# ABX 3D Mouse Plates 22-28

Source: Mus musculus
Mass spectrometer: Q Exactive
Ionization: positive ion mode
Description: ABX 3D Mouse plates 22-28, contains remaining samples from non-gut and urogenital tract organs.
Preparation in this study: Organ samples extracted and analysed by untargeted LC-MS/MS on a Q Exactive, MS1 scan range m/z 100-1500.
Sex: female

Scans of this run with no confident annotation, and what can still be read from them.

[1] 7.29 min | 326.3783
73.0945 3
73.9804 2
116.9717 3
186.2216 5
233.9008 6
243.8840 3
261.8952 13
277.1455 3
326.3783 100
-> Best ion formula, uncertain: C22H48N+.

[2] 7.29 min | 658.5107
87.0442 9 C4H7O2+
89.0599 100 C4H9O2+
131.0706 2
133.0861 63 C6H13O3+
177.1124 14 C8H17O4+
184.0734 6
221.1390 2
459.2804 6 C20H43O11+
-> Ion C33H72NO11+, likely [M+NH4]+ of C33H68O11; structure open.
Structure candidates for C33H68O11 [M+NH4]+, most likely first: C13-Alcohol-10-ethoxylate, CCCCCCCCCCCCCOCCOCCOCCOCCOCCOCCOCCOCCOCCOCCO, p=0.23; CCCCCCCCCCCC(C)OCCOCCOCCOCCOCCOCCOCCOCCOCCOCCO, p=0.20; CC(C)CCCCCCCCCCOCCOCCOCCOCCOCCOCCOCCOCCOCCOCCO, p=0.05; none of these, p=0.52

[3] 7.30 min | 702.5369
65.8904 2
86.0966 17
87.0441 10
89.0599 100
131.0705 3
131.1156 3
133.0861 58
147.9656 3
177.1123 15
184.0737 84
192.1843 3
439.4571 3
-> Low-mass fragments fit 133.0861 C6H13O3+, 89.0599 C4H9O2+, 87.0441 C4H7O2+, 86.0966 C5H12N+. Often a marker: 133.0861 (polyethylene glycol unit), 89.0599 (polyethylene glycol unit); isomers are possible.

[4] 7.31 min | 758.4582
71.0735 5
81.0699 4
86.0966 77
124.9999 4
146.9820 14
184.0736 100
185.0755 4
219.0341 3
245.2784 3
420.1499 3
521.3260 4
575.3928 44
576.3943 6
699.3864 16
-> Formula candidates: C37H70NNaO11P+, score 0.25. Mass differences fit C3H9N to 699.3864. Low-mass fragments fit 86.0966 C5H12N+.

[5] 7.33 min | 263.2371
67.0547 46 C5H7+
81.0702 72 C6H9+
83.0857 16 C6H11+
93.0701 21 C7H9+
95.0857 77 C7H11+
107.0855 14 C8H11+
109.1014 49 C8H13+
121.1014 25 C9H13+
123.1170 30 C9H15+
133.1016 15 C10H13+
135.1170 14 C10H15+
147.1172 14 C11H15+
245.2265 44 C18H29+
263.2372 100 precursor
-> The ion is C18H31O+.

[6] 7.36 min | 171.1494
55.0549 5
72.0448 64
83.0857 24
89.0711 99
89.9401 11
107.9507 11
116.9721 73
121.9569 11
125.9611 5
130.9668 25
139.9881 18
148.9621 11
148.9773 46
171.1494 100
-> [M+H]+ of C9H18N2O; a weak lead is 3-Cyclohexyl-1,1-dimethylurea, CN(C)C(=O)NC1CCCCC1 or something close to it.

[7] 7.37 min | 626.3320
57.0705 31 C4H9+
67.0544 6 C5H7+
71.0860 24 C5H11+
81.0703 11 C6H9+
85.1014 10 C6H13+
88.0395 7 C3H6NO2+
95.0855 23 C7H11+
97.1016 6 C7H13+
101.0234 27 C4H5O3+
109.1011 7 C8H13+
175.0607 27 C7H11O5+
341.3059 51 C21H41O3+
441.3210 100 C25H45O6+
442.3260 9
-> Best ion formula, uncertain: C28H53NO12P+.

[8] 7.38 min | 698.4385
77.0329 4
86.0966 55 C5H12N+
146.9818 24 C2H5NaO4P+
159.8809 5
184.0737 100
367.2267 6
515.3718 11
-> Best ion formula, uncertain: C35H66NNaO9P+.

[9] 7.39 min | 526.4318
57.0705 6 C4H9+
71.0860 6 C5H11+
85.1013 5 C6H13+
88.0395 26
89.0599 100
95.0857 4
98.9844 4
106.0500 11
133.0861 69
155.0106 13
177.1125 17
327.2018 30 C14H31O8+
341.3056 35
342.3080 6
-> Best ion formula, uncertain: C27H60NO8+.

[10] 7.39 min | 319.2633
67.0548 25 C5H7+
79.0546 36 C6H7+
81.0702 45 C6H9+
93.0700 67 C7H9+
95.0855 58 C7H11+
105.0704 12 C8H9+
107.0856 57 C8H11+
109.1014 12 C8H13+
119.0859 15 C9H11+
121.1014 80 C9H13+
135.1171 47 C10H15+
149.1329 14 C11H17+
163.1486 15 C12H19+
319.2633 100 precursor
-> Tentatively the lipid FA 20:3;O methyl ester (C21H36O3, [M+H-H2O]+).

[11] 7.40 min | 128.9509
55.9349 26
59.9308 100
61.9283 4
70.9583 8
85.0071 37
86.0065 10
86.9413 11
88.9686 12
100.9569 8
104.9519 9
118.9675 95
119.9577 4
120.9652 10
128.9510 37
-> Reads as inorganic or metal-containing ion.

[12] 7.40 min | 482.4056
89.0599 100
133.0861 63
177.1124 18
195.1228 4
239.1490 3
283.1752 46 C12H27O7+
284.1798 2
-> Ion C25H56NO7+, likely [M+NH4]+ of C25H52O7; structure open.
Structure candidates for C25H52O7 [M+NH4]+, most likely first: CCCCCCCCCCCCCOCCOCCOCCOCCOCCOCCO, p=0.27; CCCCCCCCCCCC(C)OCCOCCOCCOCCOCCOCCO (in silico), p=0.08; none of these, p=0.65

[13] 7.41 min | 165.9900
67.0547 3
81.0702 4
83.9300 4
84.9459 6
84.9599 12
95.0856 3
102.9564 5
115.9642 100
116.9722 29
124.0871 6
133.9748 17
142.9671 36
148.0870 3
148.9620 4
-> Reads as inorganic or metal-containing ion.

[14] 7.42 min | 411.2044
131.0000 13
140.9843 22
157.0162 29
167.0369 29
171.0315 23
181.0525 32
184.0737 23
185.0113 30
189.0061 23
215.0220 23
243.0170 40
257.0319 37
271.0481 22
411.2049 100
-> Reads as metal adduct ion. A better scan would help confirm this.

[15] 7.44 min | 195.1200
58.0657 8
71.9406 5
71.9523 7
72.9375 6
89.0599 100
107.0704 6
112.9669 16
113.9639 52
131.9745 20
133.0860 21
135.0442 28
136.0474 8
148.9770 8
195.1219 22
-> No confident match or formula.

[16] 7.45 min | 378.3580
89.0599 100
133.0861 41
151.0967 80 C6H15O4+
184.0741 7
195.1227 30
369.7711 6
-> Best ion formula, uncertain: C21H48NO4+.
Structure candidates for C21H44O4 [M+NH4]+, most likely first: 2-[2-(2-pentadecoxyethoxy)ethoxy]ethanol, CCCCCCCCCCCCCCCOCCOCCOCCO, p=0.47; none of these, p=0.53

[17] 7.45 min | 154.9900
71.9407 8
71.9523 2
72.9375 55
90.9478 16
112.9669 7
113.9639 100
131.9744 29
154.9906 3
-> Reads as inorganic or metal-containing ion.

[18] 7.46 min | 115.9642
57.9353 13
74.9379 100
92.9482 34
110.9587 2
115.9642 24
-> Reads as inorganic or metal-containing ion.

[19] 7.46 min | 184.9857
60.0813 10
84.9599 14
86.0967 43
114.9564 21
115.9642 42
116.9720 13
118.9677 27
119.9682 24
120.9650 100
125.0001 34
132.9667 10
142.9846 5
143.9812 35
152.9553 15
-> Reads as inorganic or metal-containing ion.

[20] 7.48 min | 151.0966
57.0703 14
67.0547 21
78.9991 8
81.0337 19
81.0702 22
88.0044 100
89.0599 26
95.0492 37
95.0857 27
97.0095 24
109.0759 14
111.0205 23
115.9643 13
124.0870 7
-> Best ion formula, uncertain: C6H15O4+.

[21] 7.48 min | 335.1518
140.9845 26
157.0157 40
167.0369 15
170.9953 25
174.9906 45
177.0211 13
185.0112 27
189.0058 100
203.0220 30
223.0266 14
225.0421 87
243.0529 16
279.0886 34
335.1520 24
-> Probably not a sample metabolite as such: nickel adduct ion, NiC16H27N3O+.

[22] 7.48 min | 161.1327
67.0546 6 C5H7+
78.9309 14
79.0545 9 C6H7+
81.0702 9 C6H9+
91.0544 25 C7H7+
93.0699 9 C7H9+
95.0858 6 C7H11+
105.0700 22 C8H9+
111.9684 4
119.0857 26 C9H11+
119.9572 34
133.1013 23 C10H13+
137.9677 7
161.1328 100 precursor
-> The ion is C12H17+.
Structure candidates for C12H18O [M+H-H2O]+, most likely first: CC1(C)C2CC=C(C3(O)CC3)C1C2, p=0.10; 2-ethenyl-6-ethylidenebicyclo[2.2.2]octan-2-ol, C=CC1(O)CC2CCC1C(=CC)C2, p=0.08; none of these, p=0.82

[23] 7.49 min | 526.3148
57.0705 18 C4H9+
60.0449 12 C2H6NO+
71.0859 19 C5H11+
85.1015 11 C6H13+
88.0395 68 C3H6NO2+
89.0599 12 C4H9O2+
95.0858 11 C7H11+
98.9843 14 H4O4P+
106.0501 39 C3H8NO3+
155.0107 41 C3H8O5P+
173.0217 9 C3H10O6P+
341.3061 100 C21H41O3+
342.3094 12
421.2729 11 C21H42O6P+
-> Tentatively the lipid LPS 18:0 (C24H48NO9P, [M+H]+).

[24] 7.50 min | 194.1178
58.0657 18 C3H8N+
67.0546 2
71.9408 2
71.9523 3
81.0701 5 C6H9+
93.0701 4 C7H9+
95.0859 4 C7H11+
111.9685 5
112.9674 8
135.0443 59 C8H7O2+
135.1170 2
136.0477 3
148.9774 4
194.1179 100 precursor
-> Tentatively (4-carboxyphenyl)methyl-trimethylazanium, C[N+](C)(C)Cc1ccc(C(=O)O)cc1 (C11H16NO2, [M]+).
Structure candidates for C11H16NO2 [M]+, most likely first: (4-carboxyphenyl)methyl-trimethylazanium, C[N+](C)(C)Cc1ccc(C(=O)O)cc1, p=0.51; none of these, p=0.49

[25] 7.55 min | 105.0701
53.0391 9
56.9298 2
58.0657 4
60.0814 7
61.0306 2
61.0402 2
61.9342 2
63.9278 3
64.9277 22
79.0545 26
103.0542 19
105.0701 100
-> The ion is C8H9+.

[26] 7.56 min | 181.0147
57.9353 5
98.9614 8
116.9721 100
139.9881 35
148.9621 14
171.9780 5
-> Reads as inorganic or metal-containing ion.

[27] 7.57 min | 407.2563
57.0703 7 C4H9+
97.1006 5 C7H13+
113.0001 40 CH6O4P+
153.0241 5
169.0264 100 C4H10O5P+
184.0737 25
214.1006 5
379.3206 7
-> Ion C20H40O6P+, likely [M+H]+ of C20H39O6P; structure open.
Structure candidates, most likely first: CCCCCCCCCCCCCCCC(=O)OCC1COP(=O)(OC)O1 as [M+H]+ (in silico), p=0.16; CCCCCCCCCCCCCCCC(=O)OCC(O)COP(=O)(O)OC as [M+H-H2O]+, p=0.09; none of these, p=0.75

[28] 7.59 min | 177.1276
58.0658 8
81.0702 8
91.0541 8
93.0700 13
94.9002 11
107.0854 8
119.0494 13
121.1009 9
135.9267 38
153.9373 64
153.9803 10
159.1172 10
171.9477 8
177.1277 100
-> The ion is C12H17O+.

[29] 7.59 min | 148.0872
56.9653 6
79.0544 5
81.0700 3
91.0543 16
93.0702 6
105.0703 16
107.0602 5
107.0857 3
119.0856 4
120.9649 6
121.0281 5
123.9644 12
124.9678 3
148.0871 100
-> The ion is C8H10N3+.
